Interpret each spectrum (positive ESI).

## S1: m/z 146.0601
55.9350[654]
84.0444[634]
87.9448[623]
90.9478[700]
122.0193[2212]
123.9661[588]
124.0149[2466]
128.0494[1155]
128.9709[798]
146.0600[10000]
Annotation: Ion formula C9H8NO+; adduct and structure open. This scan alone may not settle the call. Retention 0.8 min.

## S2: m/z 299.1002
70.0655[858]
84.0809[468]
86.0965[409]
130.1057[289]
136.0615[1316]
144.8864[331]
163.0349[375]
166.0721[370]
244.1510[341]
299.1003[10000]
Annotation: [M+Na]+ of C14H16N2O4; a weak lead is JS-3, O=C1NC(Cc2ccc(O)c(O)c2)C(=O)N2CCCC12 or something close to it. This ion alone may not settle the call. Retention 0.7 min.
Peak assignments: m/z 299.1003 C14H16N2NaO4+ (precursor) | m/z 136.0615 C4H10NO4+ | m/z 86.0965 C5H12N+ | m/z 84.0809 C5H10N+ | m/z 70.0655 C4H8N+

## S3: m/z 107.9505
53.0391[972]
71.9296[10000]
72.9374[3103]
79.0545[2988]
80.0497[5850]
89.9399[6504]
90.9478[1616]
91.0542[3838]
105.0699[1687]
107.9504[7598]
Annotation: Reads as iron adduct ion (FeH4O3+). This scan alone may not settle the call. Retention 0.9 min.

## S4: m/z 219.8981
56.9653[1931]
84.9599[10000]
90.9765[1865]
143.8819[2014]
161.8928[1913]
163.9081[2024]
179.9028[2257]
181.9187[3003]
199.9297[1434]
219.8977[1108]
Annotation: Reads as inorganic or metal-containing ion. Retention 0.9 min.

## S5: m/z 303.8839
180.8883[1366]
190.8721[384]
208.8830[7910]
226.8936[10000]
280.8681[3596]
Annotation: Reads as inorganic or metal-containing ion. Retention 0.9 min.

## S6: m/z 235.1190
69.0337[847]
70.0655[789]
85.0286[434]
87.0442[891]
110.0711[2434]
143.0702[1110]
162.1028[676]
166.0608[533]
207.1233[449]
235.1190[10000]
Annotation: [M+H]+ of C11H14N4O2; best candidate, uncertain: Cyclo(his-pro), O=C1C(Cc2cnc[nH]2)N=C(O)C2CCCN12. Retention 0.8 min.
Ranked candidates: Cyclo(his-pro), O=C1C(Cc2cnc[nH]2)N=C(O)C2CCCN12 as [M+H]+, p=68% | Pro-His, O=C(O)C(Cc1cnc[nH]1)NC(=O)C1CCCN1 as [M+H-H2O]+, p=5% | none of these, p=27%
Peak assignments: m/z 235.1190 C11H15N4O2+ (precursor) | m/z 207.1233 C10H15N4O+ (CO lost) | m/z 166.0608 C7H8N3O2+ (C4H7N lost) | m/z 162.1028 C9H12N3+ (C2H3NO2 lost) | m/z 110.0711 C5H8N3+ | m/z 87.0442 C4H7O2+ | m/z 85.0286 C4H5O2+ | m/z 70.0655 C4H8N+ | m/z 69.0337 C4H5O+

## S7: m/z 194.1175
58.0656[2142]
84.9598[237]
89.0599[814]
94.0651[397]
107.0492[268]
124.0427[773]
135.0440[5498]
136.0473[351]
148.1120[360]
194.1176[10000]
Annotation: [M]+ of C11H16NO2; best candidate, uncertain: (4-carboxyphenyl)methyl-trimethylazanium, C[N+](C)(C)Cc1ccc(C(=O)O)cc1. Retention 0.7 min.
Ranked candidates for C11H16NO2 [M]+: (4-carboxyphenyl)methyl-trimethylazanium, C[N+](C)(C)Cc1ccc(C(=O)O)cc1, p=55% | (3-carboxyphenyl)methyl-trimethylazanium, C[N+](C)(C)Cc1cccc(C(=O)O)c1, p=6% | none of these, p=39%
Peak assignments: m/z 194.1176 C11H16NO2+ (precursor) | m/z 148.1120 C10H14N+ (CH2O2 lost) | m/z 135.0440 C8H7O2+ (C3H9N lost) | m/z 107.0492 C7H7O+ (C4H9NO lost) | m/z 94.0651 C6H8N+ | m/z 58.0656 C3H8N+

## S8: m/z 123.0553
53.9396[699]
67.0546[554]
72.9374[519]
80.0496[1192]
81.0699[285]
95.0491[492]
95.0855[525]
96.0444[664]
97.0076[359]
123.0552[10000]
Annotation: [M+H]+ of C6H6N2O, probably Nicotinamide, NC(=O)c1cccnc1. Retention 0.9 min.

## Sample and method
Sample origin: Pseudomonas psychrophila
Acquired on: Q Exactive
Preparation in this study: Bacterial SPE extracts; C18 reversed-phase UHPLC, Thermo Q Exactive, positive polarity LC-MS/MS.
Sample: method: C18 RP, positive, Q Exactive
Study: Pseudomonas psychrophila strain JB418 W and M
